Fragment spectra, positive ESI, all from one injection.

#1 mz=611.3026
59.050 8 C3H7O+
83.086 13 C6H11+
97.101 18 C7H13+
107.086 11 C8H11+
111.081 8 C7H11O+
125.096 25 C8H13O+
189.111 10 C9H17O4+
197.079 22 C8H14NaO4+
211.094 42 C9H16NaO4+
213.112 8 C11H17O4+
227.128 24 C12H19O4+
423.196 28
437.215 19
611.302 100 C29H48NaO12+ (precursor)
Annotation: Ion formula probably C29H48NaO12+. Retention 223 s.

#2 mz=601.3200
81.070 31 C6H9+
83.086 19 C6H11+
95.085 30 C7H11+
97.101 43 C7H13+
99.044 22 C5H7O2+
107.086 26 C8H11+
109.101 18 C8H13+
123.080 59 C8H11O+
125.096 80 C8H13O+
153.091 33 C9H13O2+
189.112 47 C9H17O4+
227.128 100 C12H19O4+
397.222 21 C21H33O7+
413.217 35 C21H33O8+
Annotation: Ion C30H49O12+, likely [M+H]+ of C30H48O12; structure open. A better scan would help confirm this. Retention 226 s.

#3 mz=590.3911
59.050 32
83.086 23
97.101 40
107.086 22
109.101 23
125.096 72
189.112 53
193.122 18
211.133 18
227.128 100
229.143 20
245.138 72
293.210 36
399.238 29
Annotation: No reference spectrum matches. Ranked ion formulas (unconfirmed): C30H56NO10+, score 0.37. Small ions: 109.101 C8H13+, 107.086 C8H11+, 97.101 C7H13+, 83.086 C6H11+, 59.050 C3H7O+. Retention 224 s.

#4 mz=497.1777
81.070 8 C6H9+
93.070 9 C7H9+
95.086 8 C7H11+
99.044 11 C5H7O2+
107.086 10 C8H11+
109.101 7 C8H13+
125.096 9 C8H13O+
129.052 28 C4H10NaO3+
133.101 6 C10H13+
151.112 6 C10H15O+
233.079 8 C11H14NaO4+
277.068 20 C12H14NaO6+
375.142 9
497.178 100 C25H30NaO9+ (precursor)
Annotation: Ion C25H30NaO9+, likely [M+Na]+ of C25H30O9; structure open. Retention 228 s.

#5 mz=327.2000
73.029 14 C3H5O2+
81.070 12 C6H9+
89.060 100 C4H9O2+
93.070 11 C7H9+
95.086 18 C7H11+
97.101 9 C7H13+
99.044 9 C5H7O2+
107.085 10 C8H11+
109.101 9 C8H13+
121.101 10 C9H13+
125.096 11 C8H13O+
133.086 52 C6H13O3+
177.113 10 C8H17O4+
283.175 10 C12H27O7+
Annotation: [M+H]+ of C14H30O8, probably heptaethylene glycol, OCCOCCOCCOCCOCCOCCOCCO. Retention 227 s.
Ranked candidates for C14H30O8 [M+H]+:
0.80 heptaethylene glycol, OCCOCCOCCOCCOCCOCCOCCO
0.20 none of these

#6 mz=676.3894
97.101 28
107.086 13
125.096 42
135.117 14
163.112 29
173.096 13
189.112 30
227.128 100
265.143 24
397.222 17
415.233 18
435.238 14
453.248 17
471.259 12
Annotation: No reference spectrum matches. Ranked ion formulas (unconfirmed): C33H58NO13+, score 0.30. Small ions: 135.117 C10H15+, 107.086 C8H11+, 97.101 C7H13+. Retention 223 s.

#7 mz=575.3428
55.055 17 C4H7+
83.086 20 C6H11+
97.101 73 C7H13+
107.085 21 C8H11+
125.096 100 C8H13O+
143.107 13 C8H15O2+
153.091 14 C9H13O2+
171.102 20 C9H15O3+
189.112 81 C9H17O4+
227.128 77 C12H19O4+
245.138 18 C12H21O5+
369.227 28 C20H33O6+
387.238 37 C20H35O7+
415.233 17 C21H35O8+
Annotation: Ion formula probably C29H51O11+. Retention 226 s.

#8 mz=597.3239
55.055 5 C4H7+
79.054 4 C6H7+
83.086 6 C6H11+
97.101 16 C7H13+
107.086 9 C8H11+
125.096 25 C8H13O+
183.100 12 C8H16NaO3+
189.112 10 C9H17O4+
211.094 27 C9H16NaO4+
227.128 20 C12H19O4+
249.110 4 C12H18NaO4+
409.219 35 C20H34NaO7+
437.214 11 C21H34NaO8+
597.324 100 C29H50NaO11+ (precursor)
Annotation: Ion formula probably C29H50NaO11+. Retention 227 s.

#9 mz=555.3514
59.050 33 C3H7O+
81.070 36 C6H9+
93.070 41 C7H9+
95.085 37 C7H11+
97.101 45 C7H13+
99.044 36 C5H7O2+
107.086 66 C8H11+
109.101 56 C8H13+
123.080 36 C8H11O+
125.096 100 C8H13O+
143.107 39 C8H15O2+
189.112 45 C9H17O4+
227.128 56 C12H19O4+
293.210 39 C18H29O3+
Annotation: Ion formula probably C30H51O9+. A better scan would help confirm this. Retention 227 s.

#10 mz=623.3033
81.070 7 C6H9+
83.086 5 C6H11+
95.085 8 C7H11+
97.101 15 C7H13+
107.085 8 C8H11+
123.080 14 C8H11O+
125.096 26 C8H13O+
189.112 15 C9H17O4+
209.078 85 C9H14NaO4+
211.094 30 C9H16NaO4+
227.128 23 C12H19O4+
435.198 26 C21H32NaO8+
437.215 24
623.303 100 C30H48NaO12+ (precursor)
Annotation: Ion formula probably C30H48NaO12+. Retention 225 s.

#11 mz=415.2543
73.029 9 C3H5O2+
81.070 6 C6H9+
87.044 8 C4H7O2+
89.060 100 C4H9O2+
93.070 6 C7H9+
95.085 6 C7H11+
97.101 11 C7H13+
99.044 5 C5H7O2+
107.085 9 C8H11+
119.086 11 C9H11+
125.096 14 C8H13O+
133.086 56 C6H13O3+
177.112 12 C8H17O4+
189.112 6 C9H17O4+
Annotation: [M+H]+ of C18H38O10; probably Nonaethylene glycol, OCCOCCOCCOCCOCCOCCOCCOCCOCCO or a near isomer. Retention 223 s.
Ranked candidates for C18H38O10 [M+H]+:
0.47 Nonaethylene glycol, OCCOCCOCCOCCOCCOCCOCCOCCOCCO
0.53 none of these

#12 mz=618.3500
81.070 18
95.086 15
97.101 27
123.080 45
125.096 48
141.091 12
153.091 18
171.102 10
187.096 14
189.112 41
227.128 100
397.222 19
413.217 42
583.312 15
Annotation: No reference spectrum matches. Ranked ion formulas (unconfirmed): C30H52NO12+, score 0.12. Neutral losses: H2O + NH3 to 583.312. Small ions: 97.101 C7H13+, 95.086 C7H11+, 81.070 C6H9+. Retention 224 s.

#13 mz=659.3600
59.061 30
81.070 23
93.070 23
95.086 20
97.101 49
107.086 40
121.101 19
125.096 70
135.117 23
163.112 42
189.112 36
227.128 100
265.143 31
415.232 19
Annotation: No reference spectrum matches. Ranked ion formulas (unconfirmed): C40H51O8+, score 0.08. Small ions: 135.117 C10H15+, 121.101 C9H13+, 107.086 C8H11+, 97.101 C7H13+, 95.086 C7H11+, 93.070 C7H9+, 81.070 C6H9+, 59.061 C2H7N2+. Retention 224 s.

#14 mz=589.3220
83.086 35 C6H11+
97.101 45 C7H13+
107.086 18 C8H11+
111.080 19 C7H11O+
125.096 71 C8H13O+
153.091 20 C9H13O2+
175.097 21 C8H15O4+
189.112 59 C9H17O4+
213.112 37 C11H17O4+
227.128 100 C12H19O4+
245.138 26 C12H21O5+
383.206 26 C20H31O7+
397.223 16 C21H33O7+
401.217 31 C20H33O8+
Annotation: Ion formula probably C29H49O12+. Retention 223 s.

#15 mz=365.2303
71.086 8 C5H11+
81.070 12 C6H9+
83.086 10 C6H11+
85.065 8 C5H9O+
93.070 9 C7H9+
95.086 11 C7H11+
99.044 9 C5H7O2+
107.085 15 C8H11+
109.101 10 C8H13+
111.080 9 C7H11O+
125.096 10 C8H13O+
201.148 9 C11H21O3+
211.094 24
365.230 100 C21H33O5+ (precursor)
Annotation: Ion formula C21H33O5+; adduct and structure open. A better scan would help confirm this. Retention 229 s.

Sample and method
Source given for the study: environmental samples
Acquired on: Q Exactive
Preparation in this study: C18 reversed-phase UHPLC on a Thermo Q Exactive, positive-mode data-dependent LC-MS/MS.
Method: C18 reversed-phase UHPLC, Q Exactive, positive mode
Data set: EMP 500 Metabolomics
